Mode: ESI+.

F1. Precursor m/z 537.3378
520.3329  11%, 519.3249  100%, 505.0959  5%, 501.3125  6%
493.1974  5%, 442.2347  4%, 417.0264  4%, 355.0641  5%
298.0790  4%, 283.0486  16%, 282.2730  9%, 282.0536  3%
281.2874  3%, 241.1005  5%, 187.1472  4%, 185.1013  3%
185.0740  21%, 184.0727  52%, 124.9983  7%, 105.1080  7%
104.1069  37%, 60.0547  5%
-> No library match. No formula scored well. Mass differences fit H2O to 519.3249. By mass alone: 104.1069 C5H14NO+. Often a marker: 104.1069 (choline); isomers are possible. RT 14.3 min.

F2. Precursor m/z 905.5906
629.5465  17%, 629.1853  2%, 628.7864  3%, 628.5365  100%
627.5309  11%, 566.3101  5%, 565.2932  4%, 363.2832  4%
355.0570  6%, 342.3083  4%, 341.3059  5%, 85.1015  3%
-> A weak lead: PI 38:4, C47H83O13P, [M+NH4]+. What was isolated is the M+1 isotope of that ion. Estimated probability 0.69. RT 15.2 min.

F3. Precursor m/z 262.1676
145.1039  7%, 145.0485  6% [C6H9O4+], 122.0785  5%, 109.1002  3%
85.0279  100% [C4H5O2+], 60.0804  19% [C3H10N+], 59.0477  4%
-> A weak lead: CAR 5:0;O, C12H23NO5, [M+H]+. Estimated probability 0.58. RT 15.3 min.

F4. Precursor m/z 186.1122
186.1155  19%, 168.1037  29%, 130.1586  90%, 126.0903  100% [C7H12NO+ loss of C2H4O2]
86.0586  19%, 74.0968  33% [C4H12N+], 74.0587  18%, 60.0809  17% [C3H10N+]
57.0692  62% [C4H9+], 41.0385  3%
-> C9H16NO3+; most likely C9H15NO3 as [M+H]+. No structure assigned. Estimated probability 0.84. RT 15.4 min.
Chance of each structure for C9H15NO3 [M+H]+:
11% Ecgonine, CN1C2CCC1C(C(=O)O)C(O)C2
89% other

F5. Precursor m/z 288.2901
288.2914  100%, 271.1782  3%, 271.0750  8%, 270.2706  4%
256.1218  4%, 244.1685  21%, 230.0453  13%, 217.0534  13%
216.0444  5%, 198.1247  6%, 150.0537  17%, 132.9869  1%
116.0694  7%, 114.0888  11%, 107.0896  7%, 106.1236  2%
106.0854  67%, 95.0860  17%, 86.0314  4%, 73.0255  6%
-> The ion is C17H38NO2+. RT 18.7 min.

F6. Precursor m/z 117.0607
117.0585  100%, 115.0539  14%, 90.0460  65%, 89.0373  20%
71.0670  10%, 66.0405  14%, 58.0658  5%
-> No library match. No formula scored well. By mass alone: 58.0658 C3H8N+. RT 19.0 min.

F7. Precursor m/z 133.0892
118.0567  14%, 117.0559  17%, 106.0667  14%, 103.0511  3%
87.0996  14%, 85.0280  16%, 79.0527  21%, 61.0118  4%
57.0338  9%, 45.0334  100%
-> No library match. No formula scored well. RT 19.0 min.

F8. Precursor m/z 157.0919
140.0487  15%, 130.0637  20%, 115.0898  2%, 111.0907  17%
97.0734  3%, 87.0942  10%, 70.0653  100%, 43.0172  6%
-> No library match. No formula scored well. RT 19.6 min.

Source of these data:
Species: Homo sapiens
MS platform: 6545 Q-TOF LC/MS
Sample metadata: dose: 10 uL injection
Title: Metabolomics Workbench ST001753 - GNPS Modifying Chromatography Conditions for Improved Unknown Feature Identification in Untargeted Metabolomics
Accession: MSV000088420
